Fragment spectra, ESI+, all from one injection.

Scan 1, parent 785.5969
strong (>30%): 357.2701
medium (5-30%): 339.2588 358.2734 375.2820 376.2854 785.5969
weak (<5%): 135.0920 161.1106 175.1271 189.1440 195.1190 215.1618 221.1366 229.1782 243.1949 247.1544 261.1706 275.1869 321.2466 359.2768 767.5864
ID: Ion formula probably C48H81O8+. Some main peaks are unassigned, so the spectrum may be mixed. It comes off at 5.2 min.

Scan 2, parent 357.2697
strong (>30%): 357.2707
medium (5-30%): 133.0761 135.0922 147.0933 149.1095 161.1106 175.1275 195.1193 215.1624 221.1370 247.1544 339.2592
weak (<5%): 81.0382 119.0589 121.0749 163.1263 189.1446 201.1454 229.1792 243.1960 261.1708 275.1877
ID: Fragments with one fitting formula: 133.0761 C8H9N2+. No formula scored well. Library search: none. It comes off at 5.2 min.

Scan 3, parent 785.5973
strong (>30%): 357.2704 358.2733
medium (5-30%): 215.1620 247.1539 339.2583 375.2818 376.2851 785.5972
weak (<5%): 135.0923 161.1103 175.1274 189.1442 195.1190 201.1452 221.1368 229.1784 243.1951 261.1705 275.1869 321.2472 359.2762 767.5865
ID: Ion formula probably C48H81O8+. Some main peaks are unassigned, so the spectrum may be mixed. It comes off at 5.2 min.

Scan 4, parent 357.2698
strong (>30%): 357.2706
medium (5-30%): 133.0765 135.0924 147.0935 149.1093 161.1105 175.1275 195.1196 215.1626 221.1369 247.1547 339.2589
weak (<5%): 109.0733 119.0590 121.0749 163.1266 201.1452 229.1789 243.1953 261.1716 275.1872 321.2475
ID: Precursor loses 2 H2O to 321.2475. Fragments with one fitting formula: 133.0765 C8H9N2+. No formula scored well. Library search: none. It comes off at 5.3 min.

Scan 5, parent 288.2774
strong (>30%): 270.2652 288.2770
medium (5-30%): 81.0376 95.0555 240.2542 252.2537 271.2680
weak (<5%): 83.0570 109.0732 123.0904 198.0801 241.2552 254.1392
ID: Precursor loses H2O to 270.2652, 2 H2O to 252.2537. No formula scored well. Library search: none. It comes off at 5.3 min.

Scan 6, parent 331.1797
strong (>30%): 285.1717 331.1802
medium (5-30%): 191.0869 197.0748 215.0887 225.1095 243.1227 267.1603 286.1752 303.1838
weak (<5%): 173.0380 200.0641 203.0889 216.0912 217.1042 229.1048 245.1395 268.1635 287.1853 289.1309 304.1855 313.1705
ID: Precursor loses CO to 303.1838, CH2O2 to 285.1717. Tentative formulas, best first: C15H28N2O4P+ (score 0.43, explains 40%). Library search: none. It comes off at 5.3 min.

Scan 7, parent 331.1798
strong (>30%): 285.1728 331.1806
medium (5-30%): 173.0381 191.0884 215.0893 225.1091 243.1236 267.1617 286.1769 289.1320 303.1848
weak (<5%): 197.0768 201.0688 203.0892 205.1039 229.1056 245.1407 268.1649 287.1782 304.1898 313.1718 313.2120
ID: Precursor loses CH2O2 to 285.1728, CH2O2 + H2O to 267.1617. Tentative formulas, best first: C15H28N2O4P+ (score 0.37, explains 45%). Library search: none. It comes off at 5.3 min.

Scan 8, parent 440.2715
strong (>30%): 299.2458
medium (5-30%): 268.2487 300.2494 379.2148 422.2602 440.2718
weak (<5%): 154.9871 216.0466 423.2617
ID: Precursor loses H2O to 422.2602. No formula scored well. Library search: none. It comes off at 5.4 min.

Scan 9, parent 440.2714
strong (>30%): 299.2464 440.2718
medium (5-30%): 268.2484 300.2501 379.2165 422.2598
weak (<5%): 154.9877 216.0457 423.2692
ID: Precursor loses H2O to 422.2598. No formula scored well. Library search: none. It comes off at 5.4 min.

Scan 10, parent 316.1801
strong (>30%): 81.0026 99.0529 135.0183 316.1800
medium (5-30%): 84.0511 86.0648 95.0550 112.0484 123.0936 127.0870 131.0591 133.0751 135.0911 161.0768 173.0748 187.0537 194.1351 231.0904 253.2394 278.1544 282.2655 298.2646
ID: Fragments with one fitting formula: 135.0911 C8H11N2+, 133.0751 C8H9N2+, 127.0870 C6H11N2O+. No formula scored well. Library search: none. It comes off at 5.4 min.

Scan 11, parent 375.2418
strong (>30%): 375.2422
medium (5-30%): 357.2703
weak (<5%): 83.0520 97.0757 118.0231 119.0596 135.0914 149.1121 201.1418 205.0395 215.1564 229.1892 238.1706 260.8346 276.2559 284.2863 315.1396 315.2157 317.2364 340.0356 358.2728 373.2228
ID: Fragments with one fitting formula: 135.0914 C8H11N2+, 119.0596 C7H7N2+, 97.0757 C5H9N2+. No formula scored well. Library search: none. It comes off at 5.4 min.

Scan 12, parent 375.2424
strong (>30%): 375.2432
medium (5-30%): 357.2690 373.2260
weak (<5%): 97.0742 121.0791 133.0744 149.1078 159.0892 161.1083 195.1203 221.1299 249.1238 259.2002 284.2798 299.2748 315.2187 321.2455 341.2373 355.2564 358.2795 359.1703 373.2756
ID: Precursor loses C2H4O2 to 315.2187. Fragments with one fitting formula: 149.1078 C9H13N2+. No formula scored well. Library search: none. It comes off at 5.4 min.

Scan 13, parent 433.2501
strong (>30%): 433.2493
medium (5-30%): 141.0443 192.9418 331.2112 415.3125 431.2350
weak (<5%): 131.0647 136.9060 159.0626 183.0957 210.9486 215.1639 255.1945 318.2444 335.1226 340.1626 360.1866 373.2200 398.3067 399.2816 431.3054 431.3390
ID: Fragments with one fitting formula: 141.0443 C9H5N2+. No formula scored well. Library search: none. It comes off at 5.4 min.

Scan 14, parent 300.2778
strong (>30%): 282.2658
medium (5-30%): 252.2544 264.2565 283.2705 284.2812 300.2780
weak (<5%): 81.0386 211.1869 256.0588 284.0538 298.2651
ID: Precursor loses H2O to 282.2658. No formula scored well. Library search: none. It comes off at 5.5 min.

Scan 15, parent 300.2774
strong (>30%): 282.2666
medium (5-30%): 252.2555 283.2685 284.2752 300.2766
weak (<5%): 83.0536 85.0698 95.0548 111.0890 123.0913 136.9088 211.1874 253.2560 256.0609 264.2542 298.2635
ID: No formula scored well. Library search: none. It comes off at 5.5 min.

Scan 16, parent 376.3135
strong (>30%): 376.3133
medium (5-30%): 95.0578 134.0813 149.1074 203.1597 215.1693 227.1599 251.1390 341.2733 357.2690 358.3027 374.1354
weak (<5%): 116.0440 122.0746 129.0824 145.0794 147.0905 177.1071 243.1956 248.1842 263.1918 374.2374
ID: Precursor loses H2O + NH3 to 341.2733. Fragments with one fitting formula: 149.1074 C9H13N2+, 134.0813 C5H12NO3+. No formula scored well. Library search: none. It comes off at 5.5 min.

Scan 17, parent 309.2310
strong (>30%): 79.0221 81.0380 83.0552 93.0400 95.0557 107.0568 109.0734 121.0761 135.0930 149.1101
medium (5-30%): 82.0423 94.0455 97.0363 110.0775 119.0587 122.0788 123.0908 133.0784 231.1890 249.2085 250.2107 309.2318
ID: Precursor loses C2H4O2 to 249.2085. Fragments with one fitting formula: 121.0761 C7H9N2+. No formula scored well. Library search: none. It comes off at 5.5 min.

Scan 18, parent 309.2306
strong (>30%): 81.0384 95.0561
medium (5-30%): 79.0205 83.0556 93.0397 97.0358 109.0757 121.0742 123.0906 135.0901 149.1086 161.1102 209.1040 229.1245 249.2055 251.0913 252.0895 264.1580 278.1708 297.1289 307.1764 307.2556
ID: Fragments with one fitting formula: 109.0757 C6H9N2+. No formula scored well. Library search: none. It comes off at 5.5 min.

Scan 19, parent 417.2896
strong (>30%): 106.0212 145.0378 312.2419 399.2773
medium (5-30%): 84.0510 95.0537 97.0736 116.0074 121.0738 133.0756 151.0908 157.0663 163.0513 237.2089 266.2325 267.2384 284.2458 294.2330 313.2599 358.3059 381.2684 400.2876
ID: Precursor loses H2O to 399.2773. Tentative formulas, best first: C21H42N2O4P+ (score 0.63, explains 67%). If right, neutral C21H41N2O4P, [M+H]+. If C21H42N2O4P+: fragment formulas: 399.2773 C21H40N2O3P+, 163.0513 C6H12O3P+, 133.0756 C8H9N2+. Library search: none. It comes off at 5.6 min.

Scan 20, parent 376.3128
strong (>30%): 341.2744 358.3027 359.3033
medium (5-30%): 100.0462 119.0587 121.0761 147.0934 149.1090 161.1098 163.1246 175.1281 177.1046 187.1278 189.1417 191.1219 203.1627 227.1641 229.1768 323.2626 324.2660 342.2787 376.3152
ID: Precursor loses H2O + NH3 to 341.2744. Fragments with one fitting formula: 121.0761 C7H9N2+. No formula scored well. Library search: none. It comes off at 5.6 min.

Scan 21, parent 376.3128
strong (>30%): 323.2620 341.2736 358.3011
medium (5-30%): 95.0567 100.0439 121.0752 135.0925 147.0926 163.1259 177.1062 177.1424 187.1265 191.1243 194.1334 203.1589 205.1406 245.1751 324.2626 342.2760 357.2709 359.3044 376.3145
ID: Precursor loses H2O to 358.3011, H2O + NH3 to 341.2736. Fragments with one fitting formula: 121.0752 C7H9N2+. No formula scored well. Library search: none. It comes off at 5.6 min.

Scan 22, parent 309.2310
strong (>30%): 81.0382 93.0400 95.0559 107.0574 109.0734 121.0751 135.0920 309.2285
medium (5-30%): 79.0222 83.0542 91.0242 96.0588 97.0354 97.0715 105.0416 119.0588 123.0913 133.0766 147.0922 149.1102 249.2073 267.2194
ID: Precursor loses C2H2O to 267.2194, C2H4O2 to 249.2073. Fragments with one fitting formula: 135.0920 C8H11N2+, 123.0913 C7H11N2+. No formula scored well. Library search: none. It comes off at 5.7 min.

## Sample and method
Organism or sample type: Homo sapiens
Mass spectrometer: maXis
Study design: Evaluation of a fecal sampling kit by LC-MS, comparing swab storage solutions of 95% versus 100% ethanol. Kit components (swabs, solutions) and solvents were run as blanks alongside human fecal swab samples.
Material: feces on swab
Treatment: storage in 100% ethanol
Project: 20200205 FecalKit LCMS Evaluation
Keywords: fecal, swabs
